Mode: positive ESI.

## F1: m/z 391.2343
Top (over 60%): 149.023 [C8H5O3+], 175.097 [C8H15O4+], 83.086 [C6H11+] | High (25 to 60%): 125.096 [C8H13O+], 111.080 [C7H11O+], 373.225 [C19H33O7+], 189.112 [C9H17O4+], 355.214, 97.101 [C7H13+], 129.091 [C7H13O2+] | Mid (5 to 25%): 107.086 [C8H11+], 157.086 [C8H13O3+], 95.086 [C7H11+], 355.264, 55.055 [C4H7+], 81.070 [C6H9+], 93.070 [C7H9+], 139.075 [C8H11O2+], 69.070 [C5H9+], 71.086 [C5H11+], 121.101, 213.112 [C11H17O4+], 67.055 [C5H7+], 85.065 [C5H9O+], 119.086 [C9H11+], 57.070 [C4H9+], 133.101, 109.101 [C8H13+]
Best ion formula, uncertain: C19H35O8+. Eluted at 3.9 min.

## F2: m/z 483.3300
Top (over 60%): 277.216, 295.226, 81.070, 95.086 | High (25 to 60%): 125.096, 97.101, 288.121, 67.055, 189.112, 107.086, 109.101, 93.070, 83.086, 121.101, 135.117, 133.101, 79.054 | Mid (5 to 25%): 69.070, 243.087, 147.117, 55.055, 119.085, 161.133, 111.080, 99.080, 137.096, 105.070, 151.112
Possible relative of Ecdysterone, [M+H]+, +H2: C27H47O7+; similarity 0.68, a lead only. Formula candidates: C27H47O7+ 0.48. Low-mass fragments fit 161.133 C12H17+, 147.117 C11H15+, 119.085 C9H11+, 109.101 C8H13+, 107.086 C8H11+, 105.070 C8H9+, 97.101 C7H13+, 95.086 C7H11+, 93.070 C7H9+, 83.086 C6H11+, 81.070 C6H9+, 79.054 C6H7+, 69.070 C5H9+, 67.055 C5H7+, 55.055 C4H7+. Eluted at 4.7 min.

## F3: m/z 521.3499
Top (over 60%): 81.070 [C6H9+], 95.086 [C7H11+] | High (25 to 60%): 93.070 [C7H9+], 99.081 [C6H11O+], 85.065 [C5H9O+], 69.070 [C5H9+], 521.353 [C30H49O7+ (precursor)], 145.101 [C11H13+], 109.101 [C8H13+], 133.101, 119.086 [C9H11+], 107.086 [C8H11+], 67.055 [C5H7+], 121.101, 131.086 [C10H11+], 105.070 [C8H9+], 159.117 [C12H15+], 149.096 [C10H13O+], 157.101 [C12H13+], 135.117, 147.117 [C11H15+], 171.117 [C13H15+], 83.086 [C6H11+], 79.054 [C6H7+], 135.080 [C9H11O+], 485.328 [C30H45O5+], 183.117 [C14H15+] | Mid (5 to 25%): 184.073 [C9H12O4+•]
Best ion formula, uncertain: C30H49O7+. This ion alone may not settle the call. Confidence 0.81. Eluted at 4.4 min.

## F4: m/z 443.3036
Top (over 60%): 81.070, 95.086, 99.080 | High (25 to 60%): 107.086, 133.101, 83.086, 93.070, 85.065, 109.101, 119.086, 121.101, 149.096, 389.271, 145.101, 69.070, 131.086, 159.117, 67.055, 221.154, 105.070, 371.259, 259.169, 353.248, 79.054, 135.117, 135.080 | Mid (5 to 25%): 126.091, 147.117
Formula candidates: C30H39N2O+ 0.08. Precursor loses 3 H2O to 389.271. Low-mass fragments fit 159.117 C12H15+, 147.117 C11H15+, 145.101 C11H13+, 131.086 C10H11+, 119.086 C9H11+, 109.101 C8H13+, 107.086 C8H11+, 105.070 C8H9+, 95.086 C7H11+, 93.070 C7H9+, 83.086 C6H11+, 81.070 C6H9+, 79.054 C6H7+, 69.070 C5H9+, 67.055 C5H7+. Eluted at 4.0 min.

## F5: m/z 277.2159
Top (over 60%): 152.107 | High (25 to 60%): 95.086 [C7H11+], 81.070 [C6H9+], 277.216 [C18H29O2+ (precursor)], 121.101, 107.086 [C8H11+], 109.101 [C8H13+], 93.070 [C7H9+] | Mid (5 to 25%): 124.112, 135.117, 67.055 [C5H7+], 231.174 [C16H23O+], 79.054 [C6H7+], 123.080 [C8H11O+], 149.133 [C11H17+], 83.086 [C6H11+], 123.117 [C9H15+], 126.091, 119.086 [C9H11+], 133.101, 105.070 [C8H9+], 109.065 [C7H9O+], 147.117 [C11H15+], 161.133 [C12H17+], 69.070 [C5H9+], 213.164 [C16H21+], 258.149, 55.055 [C4H7+]
Composition C18H29O2+; not identified further. Confidence 1.00. Eluted at 4.0 min.

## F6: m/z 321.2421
Top (over 60%): 85.065 [C5H9O+], 257.154, 95.086 [C7H11+], 93.070 [C7H9+], 81.070 [C6H9+], 69.070 [C5H9+], 303.232 [C20H31O2+], 247.133, 145.101 [C11H13+], 133.101, 171.117 [C13H15+], 131.086 [C10H11+], 285.185, 119.086 [C9H11+], 147.117 [C11H15+] | High (25 to 60%): 107.086 [C8H11+], 121.101, 99.081 [C6H11O+], 303.195, 67.055 [C5H7+], 173.133 [C13H17+], 275.200 [C18H27O2+], 71.086 [C5H11+], 105.070 [C8H9+], 113.096 [C7H13O+], 189.127 [C13H17O+], 109.101 [C8H13+], 159.117 [C12H15+]
C20H33O3+; most likely C20H32O3 as [M+H]+. No structure assigned. Confidence 0.85. Eluted at 4.5 min.

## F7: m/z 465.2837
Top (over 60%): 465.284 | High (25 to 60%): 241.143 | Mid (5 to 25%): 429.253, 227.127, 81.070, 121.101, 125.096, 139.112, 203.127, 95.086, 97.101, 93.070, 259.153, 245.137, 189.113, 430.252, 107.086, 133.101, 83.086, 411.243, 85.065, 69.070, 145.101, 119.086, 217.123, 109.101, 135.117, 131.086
Low-mass fragments fit 145.101 C11H13+, 131.086 C10H11+, 119.086 C9H11+, 109.101 C8H13+, 107.086 C8H11+, 97.101 C7H13+, 95.086 C7H11+, 93.070 C7H9+, 83.086 C6H11+, 81.070 C6H9+, 69.070 C5H9+. Eluted at 4.2 min.

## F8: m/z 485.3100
Top (over 60%): 485.309 [C26H45O8+ (precursor)] | High (25 to 60%): 81.070 [C6H9+], 95.086 [C7H11+] | Mid (5 to 25%): 133.101, 93.070 [C7H9+], 135.117, 145.101 [C11H13+], 107.085 [C8H11+], 187.148 [C14H19+], 121.101, 109.101 [C8H13+], 205.159 [C14H21O+], 105.070 [C8H9+], 159.117 [C12H15+], 119.086 [C9H11+], 180.102, 161.133 [C12H17+], 173.132 [C13H17+], 131.085 [C10H11+], 67.055 [C5H7+], 191.107 [C12H15O2+], 99.080 [C6H11O+], 147.117 [C11H15+], 79.054 [C6H7+], 69.070 [C5H9+], 149.096 [C10H13O+], 135.080 [C9H11O+], 83.086 [C6H11+]
C26H45O8+; most likely C26H44O8 as [M+H]+. No structure assigned. Confidence 0.86. Eluted at 4.6 min.

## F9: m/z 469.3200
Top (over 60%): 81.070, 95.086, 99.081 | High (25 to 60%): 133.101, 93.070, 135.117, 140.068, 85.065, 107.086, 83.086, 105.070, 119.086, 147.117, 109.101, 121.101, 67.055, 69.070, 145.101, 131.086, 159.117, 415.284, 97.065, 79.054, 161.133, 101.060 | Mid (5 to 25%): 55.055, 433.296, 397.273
Formula candidates: C32H41N2O+ 0.11. Low-mass fragments fit 161.133 C12H17+, 159.117 C12H15+, 147.117 C11H15+, 145.101 C11H13+, 131.086 C10H11+, 119.086 C9H11+, 109.101 C8H13+, 107.086 C8H11+, 105.070 C8H9+, 95.086 C7H11+, 93.070 C7H9+, 83.086 C6H11+, 81.070 C6H9+, 79.054 C6H7+, 69.070 C5H9+, 67.055 C5H7+, 55.055 C4H7+. Eluted at 4.4 min.

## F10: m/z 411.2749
Top (over 60%): 411.272 [C23H39O6+ (precursor)] | High (25 to 60%): 113.071 | Mid (5 to 25%): 95.086 [C7H11+], 81.070 [C6H9+], 93.070 [C7H9+], 121.101, 107.086 [C8H11+], 109.101 [C8H13+], 95.060, 133.101, 67.055 [C5H7+], 145.101 [C11H13+], 125.096 [C8H13O+], 55.055 [C4H7+], 119.086 [C9H11+], 69.070 [C5H9+], 105.070 [C8H9+], 83.086 [C6H11+], 369.196, 97.101 [C7H13+] | Low (up to 5%): 97.065 [C6H9O+], 99.080 [C6H11O+], 159.117 [C12H15+], 393.278, 149.096 [C10H13O+], 161.096 [C11H13O+], 91.054 [C7H7+], 147.117 [C11H15+]
Best ion formula, uncertain: C23H39O6+. A better scan would help confirm this. Confidence 0.84. Eluted at 4.2 min.

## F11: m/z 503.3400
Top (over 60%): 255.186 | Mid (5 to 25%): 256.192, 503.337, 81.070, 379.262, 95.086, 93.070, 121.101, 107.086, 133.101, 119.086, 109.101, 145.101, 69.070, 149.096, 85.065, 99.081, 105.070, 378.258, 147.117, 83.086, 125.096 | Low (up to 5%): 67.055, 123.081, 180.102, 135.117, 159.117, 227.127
Best ion formula, uncertain: C30H47O6+. A better scan would help confirm this. Much of the strong signal is not assigned to this ion. Eluted at 4.2 min.

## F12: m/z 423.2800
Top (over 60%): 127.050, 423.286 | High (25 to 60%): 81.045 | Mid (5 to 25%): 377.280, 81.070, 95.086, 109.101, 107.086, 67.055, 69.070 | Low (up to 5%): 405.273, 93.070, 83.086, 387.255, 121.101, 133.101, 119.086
Low-mass fragments fit 109.101 C8H13+, 107.086 C8H11+, 95.086 C7H11+, 81.070 C6H9+, 81.045 C4H5N2+, 69.070 C5H9+, 67.055 C5H7+. Eluted at 4.0 min.

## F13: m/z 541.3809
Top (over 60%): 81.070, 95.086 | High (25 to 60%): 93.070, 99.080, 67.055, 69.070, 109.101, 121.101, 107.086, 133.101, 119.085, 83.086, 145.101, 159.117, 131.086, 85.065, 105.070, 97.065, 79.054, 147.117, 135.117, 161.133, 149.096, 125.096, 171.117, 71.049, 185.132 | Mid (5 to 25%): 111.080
Low-mass fragments fit 171.117 C13H15+, 161.133 C12H17+, 159.117 C12H15+, 147.117 C11H15+, 145.101 C11H13+, 131.086 C10H11+, 119.085 C9H11+, 109.101 C8H13+, 107.086 C8H11+, 105.070 C8H9+, 95.086 C7H11+, 93.070 C7H9+, 83.086 C6H11+, 81.070 C6H9+, 79.054 C6H7+, 69.070 C5H9+, 67.055 C5H7+. Eluted at 4.6 min.

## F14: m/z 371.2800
Top (over 60%): 57.070 [C4H9+], 95.086 [C7H11+], 81.070 [C6H9+], 127.112 [C8H15O+], 353.271 [C21H37O4+], 109.101 [C8H13+], 121.101, 135.117, 67.055 [C5H7+] | High (25 to 60%): 83.086 [C6H11+], 279.232 [C18H31O2+], 93.070 [C7H9+], 107.086 [C8H11+], 69.070 [C5H9+], 149.133 [C11H17+], 261.221 [C18H29O+], 119.085 [C9H11+], 133.101, 79.054 [C6H7+] | Mid (5 to 25%): 233.226 [C17H29+], 123.117 [C9H15+], 55.055 [C4H7+], 71.086 [C5H11+], 97.101 [C7H13+], 147.117 [C11H15+], 105.070 [C8H9+], 145.101 [C11H13+], 111.080 [C7H11O+]
A weak lead: MG 18:2;O, C21H38O5, [M+H]+. Confidence 0.53. Eluted at 4.3 min.

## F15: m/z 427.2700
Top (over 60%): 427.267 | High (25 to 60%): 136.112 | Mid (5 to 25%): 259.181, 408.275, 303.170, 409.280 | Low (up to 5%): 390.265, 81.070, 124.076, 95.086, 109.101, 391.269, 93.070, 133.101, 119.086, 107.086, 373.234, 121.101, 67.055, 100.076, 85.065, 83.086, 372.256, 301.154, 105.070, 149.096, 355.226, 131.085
Best ion formula, uncertain: C23H39O7+. A better scan would help confirm this. Eluted at 3.9 min.

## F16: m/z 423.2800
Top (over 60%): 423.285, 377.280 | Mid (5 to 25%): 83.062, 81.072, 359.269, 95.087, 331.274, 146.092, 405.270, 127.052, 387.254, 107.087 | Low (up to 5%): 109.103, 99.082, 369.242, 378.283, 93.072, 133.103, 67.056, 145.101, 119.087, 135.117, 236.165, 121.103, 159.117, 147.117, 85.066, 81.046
Low-mass fragments fit 159.117 C12H15+, 145.101 C11H13+. Eluted at 4.5 min.

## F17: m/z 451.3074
Top (over 60%): 81.070 [C6H9+], 95.086 [C7H11+], 99.080 [C6H11O+] | High (25 to 60%): 127.050, 93.070 [C7H9+], 133.101, 135.117, 109.101 [C8H13+], 119.085 [C9H11+], 107.086 [C8H11+], 121.101, 67.055 [C5H7+], 69.070 [C5H9+], 415.281, 85.065 [C5H9O+], 131.086 [C10H11+], 105.070 [C8H9+], 145.101 [C11H13+], 79.054 [C6H7+], 185.132 [C14H17+] | Mid (5 to 25%): 397.274 [C26H37O3+], 159.117 [C12H15+], 147.117 [C11H15+], 83.086 [C6H11+], 149.096 [C10H13O+], 157.101 [C12H13+], 91.054 [C7H7+], 173.132 [C13H17+]
C26H43O6+; most likely C26H42O6 as [M+H]+. No structure assigned. Confidence 0.70. Eluted at 4.7 min.

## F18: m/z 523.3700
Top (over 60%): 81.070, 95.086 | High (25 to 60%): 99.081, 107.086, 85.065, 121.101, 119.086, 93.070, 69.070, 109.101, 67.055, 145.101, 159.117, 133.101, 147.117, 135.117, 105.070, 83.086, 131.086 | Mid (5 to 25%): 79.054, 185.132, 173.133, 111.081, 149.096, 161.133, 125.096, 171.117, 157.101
Low-mass fragments fit 173.133 C13H17+, 171.117 C13H15+, 161.133 C12H17+, 159.117 C12H15+, 157.101 C12H13+, 147.117 C11H15+, 145.101 C11H13+, 131.086 C10H11+, 119.086 C9H11+, 109.101 C8H13+, 107.086 C8H11+, 105.070 C8H9+, 95.086 C7H11+, 93.070 C7H9+, 83.086 C6H11+, 81.070 C6H9+, 79.054 C6H7+, 69.070 C5H9+, 67.055 C5H7+. Eluted at 4.3 min.

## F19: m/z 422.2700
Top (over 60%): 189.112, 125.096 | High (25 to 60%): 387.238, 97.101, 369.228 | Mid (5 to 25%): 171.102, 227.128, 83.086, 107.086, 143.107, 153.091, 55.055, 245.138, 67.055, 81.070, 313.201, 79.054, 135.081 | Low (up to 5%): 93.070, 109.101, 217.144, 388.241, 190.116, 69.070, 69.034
Low-mass fragments fit 107.086 C8H11+, 97.101 C7H13+, 83.086 C6H11+, 81.070 C6H9+, 79.054 C6H7+, 67.055 C5H7+, 55.055 C4H7+. Eluted at 4.1 min.

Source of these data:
Organism or sample type: Homo sapiens
Instrument: Q Exactive
Study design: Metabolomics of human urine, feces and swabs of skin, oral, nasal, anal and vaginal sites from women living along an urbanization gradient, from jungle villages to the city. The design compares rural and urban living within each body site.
Extract: ethanol-water (9:1)
Method: C18 positive ESI, Q Exactive
Material: feces
Clinical group: healthy
Dataset: Amerindians UrbanizationGradient
Keywords: feces, urine, skin, urban
